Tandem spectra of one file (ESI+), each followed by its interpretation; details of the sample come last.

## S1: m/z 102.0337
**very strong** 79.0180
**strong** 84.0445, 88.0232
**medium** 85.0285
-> Tentative composition C7H4N+. This ion alone may not settle the call. Much of the strong signal is not assigned to this ion. Retention time: 3.7 min.

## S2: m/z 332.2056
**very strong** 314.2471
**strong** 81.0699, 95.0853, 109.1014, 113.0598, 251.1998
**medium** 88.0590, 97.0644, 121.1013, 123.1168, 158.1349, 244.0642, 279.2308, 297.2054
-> Tentative composition C16H30NO6+. This scan alone may not settle the call. Retention time: 4.0 min.

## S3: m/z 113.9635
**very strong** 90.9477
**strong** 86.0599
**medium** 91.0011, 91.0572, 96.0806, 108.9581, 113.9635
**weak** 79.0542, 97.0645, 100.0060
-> No formula scored well. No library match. Retention time: 4.1 min.

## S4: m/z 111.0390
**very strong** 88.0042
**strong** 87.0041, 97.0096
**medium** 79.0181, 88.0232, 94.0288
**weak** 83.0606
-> No formula scored well. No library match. Retention time: 4.3 min.

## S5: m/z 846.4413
**very strong** 119.0854 [C9H11+]
**medium** 135.0802 [C9H11O+], 415.2113 [C24H31O6+]
**weak** 107.0854 [C8H11+], 129.0544, 281.1378 [C15H21O5+]
-> Tentatively Dimethyldibenzylidene sorbitol, Cc1ccc(C2OC3COC(c4ccc(C)c(C)c4)OC3C(C(O)CO)O2)cc1C or a related isomer (C24H30O6, [2M+NH4]+). This ion alone may not settle the call. Confidence 0.52. Retention time: 4.5 min.

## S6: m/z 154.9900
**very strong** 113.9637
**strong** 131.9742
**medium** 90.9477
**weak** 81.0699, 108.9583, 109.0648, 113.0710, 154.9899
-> Likely inorganic or metal-containing ion. Confidence 0.80. Retention time: 4.3 min.

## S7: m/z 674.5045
**very strong** 117.0910 [C6H13O2+]
**strong** 175.1329 [C9H19O3+]
**medium** 115.0753 [C6H11O2+], 233.1748 [C12H25O4+]
**weak** 99.0805 [C6H11O+], 101.0961 [C6H13O+], 157.1223 [C9H17O2+], 291.2164 [C15H31O5+], 447.3485
-> Likely PPG (11), CC(O)COC(C)COC(C)COC(C)COC(C)COC(C)COC(C)COC(C)COC(C)COC(C)COC(C)CO (C33H68O12, [M+NH4]+). Class: Organooxygen compounds. Confidence 0.71. Retention time: 4.6 min.
Ranked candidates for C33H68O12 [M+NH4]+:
  PPG (11), CC(O)COC(C)COC(C)COC(C)COC(C)COC(C)COC(C)COC(C)COC(C)COC(C)COC(C)CO, p=71%
  other, p=29%

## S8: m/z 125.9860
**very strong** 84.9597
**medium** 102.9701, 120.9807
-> Probably not a sample metabolite as such: calcium adduct ion, CaC3H4NO2+. Confidence 0.65. Retention time: 4.1 min.

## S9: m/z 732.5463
**very strong** 117.0909 [C6H13O2+]
**strong** 175.1328 [C9H19O3+]
**medium** 115.0753 [C6H11O2+], 233.1747 [C12H25O4+]
**weak** 87.0440, 97.0648, 99.0803 [C6H11O+], 101.0961 [C6H13O+], 157.1223 [C9H17O2+], 291.2167, 447.3461
-> Likely PPG (12), CC(O)COC(C)COC(C)COC(C)COC(C)COC(C)COC(C)COC(C)COC(C)COC(C)COC(C)COC(C)CO (C36H74O13, [M+NH4]+). Confidence 0.89. Retention time: 4.8 min.
Ranked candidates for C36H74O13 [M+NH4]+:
  PPG (12), CC(O)COC(C)COC(C)COC(C)COC(C)COC(C)COC(C)COC(C)COC(C)COC(C)COC(C)COC(C)CO, p=89%
  other, p=11%

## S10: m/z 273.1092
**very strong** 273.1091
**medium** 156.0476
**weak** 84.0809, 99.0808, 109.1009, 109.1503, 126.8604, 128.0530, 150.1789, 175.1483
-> Small ions: 109.1009 C8H13+, 99.0808 C6H11O+, 84.0809 C5H10N+. No formula scored well. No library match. Retention time: 3.7 min.

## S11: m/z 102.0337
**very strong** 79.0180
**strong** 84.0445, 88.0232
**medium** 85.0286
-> No formula scored well. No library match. Retention time: 4.8 min.

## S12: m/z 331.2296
**very strong** 313.2190 [C18H33O2S+ (H2O lost)]
**medium** 81.0701 [C6H9+], 87.0264 [C4H7S+], 95.0855 [C7H11+], 295.2084 [C18H31OS+ (2 H2O lost)], 331.2289 [precursor]
**weak** 83.0857, 93.0698 [C7H9+], 109.1013 [C8H13+], 129.0733 [C7H13S+], 171.1204, 211.1152, 278.2197, 296.2304
-> C18H35O3S+; most likely C18H34O3S as [M+H]+. No structure assigned. Confidence 0.81. Retention time: 4.6 min.
Ranked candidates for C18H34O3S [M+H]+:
  O=C(O)CCCCCCCC1CCC(CCCCCCO)S1 (in silico), p=7%
  8-[3-[(2R)-2-hydroxyoctyl]thiiran-2-yl]octanoic acid, CCCCCCC(O)CC1SC1CCCCCCCC(=O)O, p=4%
  other, p=89%

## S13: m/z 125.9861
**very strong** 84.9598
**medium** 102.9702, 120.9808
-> Probably not a sample metabolite as such: calcium adduct ion, CaC3H4NO2+. Confidence 0.65. Retention time: 3.6 min.

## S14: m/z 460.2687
**very strong** 119.0855 [C9H11+]
**strong** 133.0646 [C9H9O+]
**medium** 133.1010 [C10H13+], 135.0803 [C9H11O+], 373.1352, 391.1455
**weak** 107.0854 [C8H11+], 113.0596 [C6H9O2+], 129.0545, 131.0701 [C6H11O3+], 151.0752 [C9H11O2+], 263.1273 [C15H19O4+ (C11H19NO2 lost)], 281.1380 [C15H21O5+ (C11H17NO lost)], 415.2116 [C24H31O6+ (C2H7N lost)]
-> C26H38NO6+; most likely C26H34O6 as [M+NH4]+. No structure assigned. Confidence 0.79. Retention time: 4.7 min.

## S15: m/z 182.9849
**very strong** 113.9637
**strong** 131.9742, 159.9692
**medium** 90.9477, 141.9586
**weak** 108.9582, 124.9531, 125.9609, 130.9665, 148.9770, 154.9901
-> Likely inorganic or metal-containing ion. Confidence 0.80. Retention time: 4.6 min.

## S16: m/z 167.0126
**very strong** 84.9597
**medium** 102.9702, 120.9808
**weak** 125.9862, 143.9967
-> Likely inorganic or metal-containing ion. Confidence 0.80. Retention time: 3.7 min.

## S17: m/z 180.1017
**very strong** 152.0706 [C8H10NO2+ (C2H4 lost)], 180.1018 [precursor]
**medium** 137.0471 [C7H7NO2+•], 165.0784 [C9H11NO2+•]
**weak** 120.0443 [C7H6NO+ (C3H8O lost)]
-> [M+H]+ of C10H13NO2; best candidate, uncertain: ethyl 4-(methylamino)benzoate, CCOC(=O)c1ccc(NC)cc1. Class: Benzene and substituted derivatives. Confidence 0.54. Retention time: 3.6 min.
Ranked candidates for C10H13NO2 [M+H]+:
  ethyl 4-(methylamino)benzoate, CCOC(=O)c1ccc(NC)cc1, p=54%
  other, p=46%

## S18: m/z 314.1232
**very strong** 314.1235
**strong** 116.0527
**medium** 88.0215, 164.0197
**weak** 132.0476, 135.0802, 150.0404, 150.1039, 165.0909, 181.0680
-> Tentative formulas, best first: C15H24NO2S2+ 0.73. Top candidate: [M+H]+ of C15H23NO2S2. Assuming C15H24NO2S2+: fragments: 181.0680 C10H13OS+, 165.0909 C10H13O2+, 164.0197 C5H10NOS2+, 150.0404 C5H12NS2+, 135.0802 C9H11O+, 132.0476 C5H10NOS+, 116.0527 C5H10NS+, 88.0215 C3H6NS+. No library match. Retention time: 4.1 min.

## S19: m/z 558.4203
**very strong** 117.0909 [C6H13O2+]
**strong** 175.1328 [C9H19O3+]
**medium** 115.0754 [C6H11O2+], 233.1745 [C12H25O4+]
**weak** 99.0804 [C6H11O+], 101.0963 [C6H13O+], 157.1225 [C9H17O2+], 291.2155 [C15H31O5+], 541.3943
-> [M+NH4]+ of C27H56O10; best candidate, uncertain: PPG (9), CC(O)COC(C)COC(C)COC(C)COC(C)COC(C)COC(C)COC(C)COC(C)CO. Confidence 0.67. Retention time: 4.0 min.
Ranked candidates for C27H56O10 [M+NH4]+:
  PPG (9), CC(O)COC(C)COC(C)COC(C)COC(C)COC(C)COC(C)COC(C)COC(C)CO, p=67%
  other, p=33%

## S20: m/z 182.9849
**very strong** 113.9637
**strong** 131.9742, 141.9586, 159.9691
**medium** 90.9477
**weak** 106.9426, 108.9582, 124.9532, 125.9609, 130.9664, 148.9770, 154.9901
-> Likely inorganic or metal-containing ion. Confidence 0.80. Retention time: 4.2 min.

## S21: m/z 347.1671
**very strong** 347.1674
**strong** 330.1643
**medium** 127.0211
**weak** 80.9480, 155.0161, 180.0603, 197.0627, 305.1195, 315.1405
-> Neutral losses: CH4O to 315.1405. Tentative formulas, best first: C20H27O3S+ 0.45. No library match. Retention time: 4.0 min.

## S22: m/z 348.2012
**very strong** 113.0596 [C6H9O2+]
**medium** 331.1676
-> Tentative composition C16H30NO7+. Confidence 0.69. Retention time: 3.9 min.

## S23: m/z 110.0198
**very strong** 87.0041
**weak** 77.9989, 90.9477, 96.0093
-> Probably not a sample metabolite as such: magnesium adduct ion, MgC2H4N3O+. This scan alone may not settle the call. Confidence 0.90. Retention time: 3.9 min.

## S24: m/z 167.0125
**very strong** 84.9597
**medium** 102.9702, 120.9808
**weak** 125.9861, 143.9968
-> Likely inorganic or metal-containing ion. Confidence 0.80. Retention time: 4.1 min.

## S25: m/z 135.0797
**very strong** 107.0855 [C8H11+ (CO lost)]
**medium** 105.0699 [C8H9+ (CH2O lost)], 135.0804 [precursor]
**weak** 91.0542 [C7H7+ (C2H4O lost)], 109.0648 [C7H9O+ (C2H2 lost)]
-> C9H11O+; most likely C9H10O as [M+H]+. No structure assigned. Confidence 0.88. Retention time: 4.5 min.
Ranked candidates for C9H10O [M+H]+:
  3,4-Dimethylbenzaldehyde, Cc1ccc(C=O)cc1C, p=15%
  2,4-Dimethylbenzaldehyde, Cc1ccc(C=O)c(C)c1, p=7%
  3,5-Dimethylbenzaldehyde, Cc1cc(C)cc(C=O)c1, p=4%
  other, p=74%

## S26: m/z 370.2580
**very strong** 223.0966, 241.1069 [C12H17O5+ (C8H19N lost)]
**strong** 107.0491 [C7H7O+], 149.0598 [C9H9O2+]
**weak** 117.0546 [C5H9O3+], 163.1117 [C11H15O+], 219.1744 [C15H23O+ (C5H13NO4 lost)]
-> Ion formula C20H36NO5+; adduct and structure open. Confidence 0.98. Retention time: 4.4 min.

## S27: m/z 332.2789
**very strong** 279.2314 [C18H31O2+ (2 H2O + NH3 lost)]
**medium** 81.0701 [C6H9+], 85.1012 [C6H13+], 95.0854 [C7H11+], 107.0855 [C8H11+], 109.1012 [C8H13+], 113.0961 [C7H13O+], 121.1014 [C9H13+], 123.1168 [C9H15+], 135.1168 [C10H15+ (C8H23NO4 lost)], 147.1167 [C11H15+ (C7H23NO4 lost)], 165.1277 [C11H17O+ (C7H21NO3 lost)], 173.1178 [C9H17O3+ (C9H21NO lost)], 181.9723
-> C18H38NO4+; most likely C18H34O4 as [M+NH4]+. No structure assigned. Confidence 0.72. Retention time: 4.2 min.

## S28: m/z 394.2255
**very strong** 277.2152, 359.1885 [C18H31O5S+ (H2O + NH3 lost)]
**strong** 81.0700 [C6H9+], 95.0856 [C7H11+], 109.1010 [C8H13+], 135.1165 [C10H15+], 279.2301, 394.2253 [precursor]
**medium** 93.0698 [C7H9+], 107.0853 [C8H11+], 121.1011 [C9H13+], 123.1169 [C9H15+], 149.1327 [C11H17+], 151.1117 [C10H15O+]
-> C18H36NO6S+; most likely C18H32O6S as [M+NH4]+. No structure assigned. Confidence 0.88. Retention time: 3.6 min.

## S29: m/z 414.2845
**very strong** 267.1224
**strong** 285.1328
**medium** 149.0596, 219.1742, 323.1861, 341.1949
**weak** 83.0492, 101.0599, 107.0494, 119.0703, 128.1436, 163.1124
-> Ion formula C22H40NO6+; adduct and structure open. Much of the strong signal is not assigned to this ion. Retention time: 4.3 min.

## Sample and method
Species: Homo sapiens
MS platform: Q Exactive
Study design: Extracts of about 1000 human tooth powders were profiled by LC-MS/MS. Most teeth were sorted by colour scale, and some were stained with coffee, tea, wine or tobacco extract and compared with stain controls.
Sample metadata: material: tooth powder; extract: methanol-water (1:1); method: C18 reverse phase, ESI positive, Q Exactive; clinical group: no disease reported
Data set: phase2 1000 teeth
